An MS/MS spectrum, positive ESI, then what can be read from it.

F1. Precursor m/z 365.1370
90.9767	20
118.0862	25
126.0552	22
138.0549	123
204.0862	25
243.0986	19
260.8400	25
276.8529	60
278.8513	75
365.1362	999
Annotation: Tentative composition C20H22NaO5+. This ion alone may not settle the call. tR 7.7 min.

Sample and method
Organism or sample type: Homo sapiens
Instrument: Q Exactive
Extract: ethanol-water (9:1)
Method: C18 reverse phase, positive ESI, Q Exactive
Time: day 1
Material: feces
Tags: SEED, untargeted metabolomics, fecal
